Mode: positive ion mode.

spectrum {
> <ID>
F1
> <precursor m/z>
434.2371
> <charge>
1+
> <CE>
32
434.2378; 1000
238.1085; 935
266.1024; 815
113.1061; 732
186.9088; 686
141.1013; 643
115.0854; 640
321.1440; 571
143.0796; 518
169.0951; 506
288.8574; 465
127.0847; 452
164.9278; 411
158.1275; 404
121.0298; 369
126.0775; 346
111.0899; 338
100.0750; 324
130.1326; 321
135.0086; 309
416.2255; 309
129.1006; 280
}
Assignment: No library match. Formula: undetermined. Losses from the precursor: H2O to 416.2255. Small ions: 143.0796 C6H11N2O2+, 141.1013 C7H13N2O+, 130.1326 C6H16N3+, 115.0854 C5H11N2O+, 113.1061 C6H13N2+, 111.0899 C6H11N2+. tR 6.9 min.

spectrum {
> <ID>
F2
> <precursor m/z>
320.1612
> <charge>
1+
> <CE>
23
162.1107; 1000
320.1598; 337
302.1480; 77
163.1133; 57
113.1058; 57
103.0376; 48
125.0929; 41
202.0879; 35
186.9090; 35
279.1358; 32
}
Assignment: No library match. Formula: undetermined. Small ions: 113.1058 C6H13N2+. tR 7.0 min.

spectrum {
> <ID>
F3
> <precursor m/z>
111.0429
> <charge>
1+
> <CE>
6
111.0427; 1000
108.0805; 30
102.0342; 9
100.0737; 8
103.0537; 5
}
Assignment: Best ion formula, uncertain: C6H7O2+. tR 7.0 min.

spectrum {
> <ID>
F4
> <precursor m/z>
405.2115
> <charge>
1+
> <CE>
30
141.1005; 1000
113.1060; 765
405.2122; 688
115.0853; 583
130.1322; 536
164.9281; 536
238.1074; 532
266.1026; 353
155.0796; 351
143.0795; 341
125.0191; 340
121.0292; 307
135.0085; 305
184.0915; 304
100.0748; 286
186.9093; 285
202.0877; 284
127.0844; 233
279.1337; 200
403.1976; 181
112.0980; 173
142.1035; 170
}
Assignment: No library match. Formula: undetermined. Small ions: 143.0795 C6H11N2O2+, 130.1322 C6H16N3+, 115.0853 C5H11N2O+, 113.1060 C6H13N2+. tR 7.0 min.

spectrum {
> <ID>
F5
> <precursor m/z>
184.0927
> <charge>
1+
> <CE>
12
130.0845; 1000 C6H12NO2+ (loss of CH3NaO)
125.0193; 843 C4H6NaO3+ (loss of C3H9N)
144.1111; 547
100.0744; 248 C5H10NO+ (loss of C2H5NaO2)
184.0923; 146 C7H15NNaO3+ precursor
135.0407; 145
126.1032; 127
127.0836; 91
112.0743; 78 C6H10NO+ (loss of CH5NaO2)
143.1165; 75
136.0439; 51
172.1078; 49
145.1398; 46
141.1003; 45
126.0223; 43
126.0877; 41 C5H13NNaO+ (loss of C2H2O2)
133.0603; 40
171.1433; 36
146.0914; 31
102.0905; 30
}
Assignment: Ion C7H15NNaO3+, likely [M+Na]+ of C7H15NO3; structure open. This ion alone may not settle the call. Estimated probability 0.89. tR 7.1 min.

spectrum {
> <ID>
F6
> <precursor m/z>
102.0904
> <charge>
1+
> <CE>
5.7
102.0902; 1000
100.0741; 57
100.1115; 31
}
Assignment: Best ion formula, uncertain: C5H12NO+. tR 7.1 min.

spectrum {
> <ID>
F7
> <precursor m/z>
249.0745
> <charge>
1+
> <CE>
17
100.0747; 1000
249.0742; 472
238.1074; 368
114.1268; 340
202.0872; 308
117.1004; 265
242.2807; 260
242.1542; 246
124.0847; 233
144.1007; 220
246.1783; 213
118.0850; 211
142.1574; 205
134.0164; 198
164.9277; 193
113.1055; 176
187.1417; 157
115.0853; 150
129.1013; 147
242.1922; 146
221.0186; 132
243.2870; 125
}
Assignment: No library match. Formula: undetermined. Small ions: 118.0850 C5H12NO2+, 117.1004 C5H13N2O+, 115.0853 C5H11N2O+, 113.1055 C6H13N2+. tR 7.1 min.

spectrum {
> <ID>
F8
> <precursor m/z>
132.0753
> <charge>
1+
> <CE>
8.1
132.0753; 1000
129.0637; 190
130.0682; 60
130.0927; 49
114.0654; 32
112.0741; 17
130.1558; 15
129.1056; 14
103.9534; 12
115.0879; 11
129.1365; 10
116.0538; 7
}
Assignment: Composition C4H10N3O2+; not identified further. A better scan would help confirm this. tR 7.2 min.

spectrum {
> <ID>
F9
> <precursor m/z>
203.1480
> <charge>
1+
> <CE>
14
100.0741; 1000 C5H10NO+ (loss of C3H9N3O)
203.1476; 701 C8H19N4O2+ precursor
116.0695; 654 C5H10NO2+ (loss of C3H9N3)
176.0717; 550
158.1255; 292
121.0291; 203
128.1178; 162 C6H14N3+ (loss of C2H5NO2)
115.0842; 157
128.0696; 142 C6H10NO2+ (loss of C2H9N3)
144.0993; 138
172.1061; 137 C7H14N3O2+ (loss of CH5N)
145.0470; 128
186.1106; 122
110.0585; 92 C6H8NO+ (loss of C2H11N3O)
158.0636; 87
129.0738; 85
130.1279; 70
117.0726; 68
126.0902; 67 C7H12NO+ (loss of CH7N3O)
113.1042; 62
152.0668; 59
173.1086; 59
}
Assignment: Best ion formula, uncertain: C8H19N4O2+. The call may need more than this one scan. Estimated probability 0.58. tR 7.2 min.
Chance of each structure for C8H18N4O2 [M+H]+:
- Symmetric dimethylarginine, CN=C(NC)NCCCC(N)C(=O)O (0.22)
- something else (0.78)

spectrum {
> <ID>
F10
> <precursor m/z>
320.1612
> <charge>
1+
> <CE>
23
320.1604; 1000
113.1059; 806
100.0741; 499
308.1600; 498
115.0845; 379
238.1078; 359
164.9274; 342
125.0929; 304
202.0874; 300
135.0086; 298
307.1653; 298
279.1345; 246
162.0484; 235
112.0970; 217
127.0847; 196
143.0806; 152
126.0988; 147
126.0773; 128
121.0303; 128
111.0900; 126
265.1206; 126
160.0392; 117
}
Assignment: Likely metal adduct ion. Estimated probability 0.50. tR 7.2 min.

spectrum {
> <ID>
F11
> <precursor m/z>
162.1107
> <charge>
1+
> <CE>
10.5
162.1110; 1000 C7H16NO3+ precursor
103.0380; 199 C4H7O3+ (loss of C3H9N)
116.0693; 108 C5H10NO2+ (loss of C2H6O)
124.0855; 67
102.0903; 46 C5H12NO+ (loss of C2H4O2)
130.0965; 43
158.1165; 33
112.0853; 22
158.0903; 16
160.1324; 15
159.1245; 14
109.0757; 12
130.0819; 10
158.0639; 9
103.0925; 9
110.0777; 8
101.0586; 6
}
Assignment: Best ion formula, uncertain: C7H16NO3+. Estimated probability 0.87. tR 7.2 min.

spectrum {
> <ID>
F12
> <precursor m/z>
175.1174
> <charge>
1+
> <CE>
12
175.1172; 1000 C6H15N4O2+ precursor
116.0694; 876 C5H10NO2+ from *CCCC(N)C(=O)O
124.0855; 295
130.0956; 210 C5H12N3O+ (loss of CH3NO)
158.0907; 194 C6H12N3O2+ (loss of NH3)
157.1061; 86 C6H13N4O+ (loss of H2O)
170.0891; 68
125.0687; 67
112.0853; 63 C5H10N3+ (loss of CH5NO2)
125.0184; 55
130.1192; 44
109.0751; 44
117.0732; 42
171.1568; 36
100.0755; 32
125.0896; 30
110.0775; 28
}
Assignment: [M+H]+ of C6H14N4O2, probably Arginine, NC(N)=NCCCC(N)C(=O)O. Class: Carboxylic acids and derivatives. Estimated probability 0.82. tR 7.2 min.
Chance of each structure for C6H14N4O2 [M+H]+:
- Arginine, NC(N)=NCCCC(N)C(=O)O (0.82)
- something else (0.18)

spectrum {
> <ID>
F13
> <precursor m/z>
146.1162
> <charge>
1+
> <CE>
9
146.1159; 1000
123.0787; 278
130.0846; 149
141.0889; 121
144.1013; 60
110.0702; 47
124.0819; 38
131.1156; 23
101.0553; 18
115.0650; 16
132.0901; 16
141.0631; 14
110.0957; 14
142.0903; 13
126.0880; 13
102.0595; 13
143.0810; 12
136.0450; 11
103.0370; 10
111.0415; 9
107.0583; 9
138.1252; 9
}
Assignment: Best ion formula, uncertain: C7H16NO2+. tR 7.2 min.

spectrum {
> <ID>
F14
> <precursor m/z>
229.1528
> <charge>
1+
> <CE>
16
229.1524; 1000 C11H21N2O3+ precursor
142.0850; 362 C7H12NO2+ (loss of C4H9NO)
131.1167; 65 C6H15N2O+ (loss of C5H6O2)
112.0984; 46
125.0685; 41
152.0355; 40
111.0905; 38 C6H11N2+ (loss of C5H10O3)
114.0539; 35 C5H8NO2+ (loss of C6H13NO)
116.0690; 35 C5H10NO2+ (loss of C6H11NO)
164.9281; 34
224.1270; 32
127.0846; 31 C6H11N2O+ (loss of C5H10O2)
139.0854; 29 C7H11N2O+ (loss of C4H10O2)
155.1494; 26
101.1054; 26
122.9877; 24
102.0905; 24 C5H12NO+ (loss of C6H9NO2)
181.0928; 23
129.1017; 22 C6H13N2O+ (loss of C5H8O2)
167.1131; 22
175.0376; 21
142.1613; 20
}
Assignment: Best ion formula, uncertain: C11H21N2O3+. Estimated probability 0.61. tR 7.2 min.

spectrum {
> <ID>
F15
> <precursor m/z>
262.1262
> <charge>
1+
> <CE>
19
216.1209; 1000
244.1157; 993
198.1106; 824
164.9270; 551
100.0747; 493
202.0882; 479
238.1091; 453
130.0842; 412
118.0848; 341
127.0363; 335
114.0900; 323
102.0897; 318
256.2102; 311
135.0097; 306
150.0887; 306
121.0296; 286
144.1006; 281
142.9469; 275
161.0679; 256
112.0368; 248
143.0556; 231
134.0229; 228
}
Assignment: Composition C11H20NO6+; not identified further. tR 7.2 min.

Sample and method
Species: Homo sapiens
MS platform: Agilent 6550 QTOF
Sample metadata: method: HILIC positive mode; material: follicular fluid; clinical group: unexplained infertility; sample source: Follicular fluid; fertility status: UI
Project: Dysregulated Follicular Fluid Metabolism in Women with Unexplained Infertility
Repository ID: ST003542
